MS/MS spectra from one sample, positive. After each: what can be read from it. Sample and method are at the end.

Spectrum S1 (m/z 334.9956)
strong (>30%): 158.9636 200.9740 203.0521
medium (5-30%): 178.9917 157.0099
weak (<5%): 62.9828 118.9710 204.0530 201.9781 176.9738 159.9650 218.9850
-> Likely inorganic or metal-containing ion. (p = 0.80). RT = 0.3 min

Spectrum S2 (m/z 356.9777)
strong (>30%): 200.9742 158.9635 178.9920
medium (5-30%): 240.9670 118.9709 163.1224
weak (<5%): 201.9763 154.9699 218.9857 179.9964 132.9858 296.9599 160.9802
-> Likely inorganic or metal-containing ion. (p = 0.80). RT = 0.3 min

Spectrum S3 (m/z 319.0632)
strong (>30%): 319.0621 [precursor]
medium (5-30%): 157.0105 [C4H6NaO5+] 301.0533 [C10H14NaO9+ loss of H2O] 185.0402 187.0575 [C6H12NaO5+] 158.9608 171.0244
weak (<5%): 203.0542 [C8H11O6+] 273.0562 [C9H14NaO8+ loss of CH2O2] 200.9728 263.0316 259.0390 317.1191
-> Ion formula probably C10H16NaO10+. (p = 0.56). RT = 0.3 min.
Ranked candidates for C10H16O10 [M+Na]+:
Malic acid-1-O-glucopyranoside, O=C(O)CC(OC1OC(CO)C(O)C(O)C1O)C(=O)O: 8%
O=C(O)CC(O)C(=O)OCC1OC(O)C(O)C(O)C1O: 3%
not listed: 89%

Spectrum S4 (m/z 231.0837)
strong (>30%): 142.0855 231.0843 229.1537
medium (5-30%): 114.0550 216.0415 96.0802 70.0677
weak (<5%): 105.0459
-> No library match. No formula scored well. Fragments with one fitting formula: 114.0550 C5H8NO2+, 96.0802 C6H10N+. RT = 0.4 min

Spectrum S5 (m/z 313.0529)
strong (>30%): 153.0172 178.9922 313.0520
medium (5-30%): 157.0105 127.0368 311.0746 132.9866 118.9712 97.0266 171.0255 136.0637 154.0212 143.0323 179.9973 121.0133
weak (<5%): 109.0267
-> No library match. Candidate ion formulas, none certain: C12H14ClN4O2S+, score 0.10. RT = 0.4 min

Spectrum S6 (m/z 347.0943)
strong (>30%): 347.0948 [precursor] 153.0172 [C7H5O4+]
medium (5-30%): 171.0276 [C7H7O5+] 301.0520 [C10H14NaO9+ loss of C2H6O] 127.0371 [C4H8NaO3+] 201.0720 [C7H14NaO5+] 185.0381 109.0282 [C6H5O2+] 157.0111 [C4H6NaO5+] 329.0836 [C12H18NaO9+ loss of H2O]
weak (<5%): 125.0222 [C6H5O3+] 215.0150 [C6H8NaO7+] 139.0385 [C7H7O3+] 154.0267 231.0821 [C8H16NaO6+] 163.1228 173.1260 167.0354
-> Ion formula probably C12H20NaO10+. (p = 0.63). RT = 0.5 min

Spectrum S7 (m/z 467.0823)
strong (>30%): 153.0179 [C7H5O4+] 261.0948
medium (5-30%): 465.1571 231.0849 154.0212 257.0630
weak (<5%): 262.0965 127.0389 171.0285 275.0730 245.0982 297.0613 139.0404 143.0336
-> Tentatively O=C(OCC1OC(OC(=O)c2cc(O)c(O)c(O)c2)C(O)C(O)C1O)c1cc(O)c(O)c(O)c1 or a related isomer (C20H20O14, [M+H-H2O]+). (p = 0.62). RT = 0.5 min.
Ranked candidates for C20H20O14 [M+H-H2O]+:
O=C(OCC1OC(OC(=O)c2cc(O)c(O)c(O)c2)C(O)C(O)C1O)c1cc(O)c(O)c(O)c1: 27%
O=C(OCC1OC(O)C(O)C(OC(=O)c2cc(O)c(O)c(O)c2)C1O)c1cc(O)c(O)c(O)c1: 4%
not listed: 69%

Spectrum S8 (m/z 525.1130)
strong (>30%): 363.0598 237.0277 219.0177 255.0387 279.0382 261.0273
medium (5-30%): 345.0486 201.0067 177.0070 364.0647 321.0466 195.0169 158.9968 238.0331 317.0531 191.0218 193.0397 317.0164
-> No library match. No formula scored well. Neutral losses: C6H10O5 to 363.0598, C6H12O6 to 345.0486, C12H20O10 to 201.0067. RT = 0.7 min

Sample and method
Source given for the study: food metagenome
Instrument: maXis
Preparation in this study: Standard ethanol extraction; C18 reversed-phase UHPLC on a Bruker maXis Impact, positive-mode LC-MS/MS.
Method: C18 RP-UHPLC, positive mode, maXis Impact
Extract: ethanol
Title: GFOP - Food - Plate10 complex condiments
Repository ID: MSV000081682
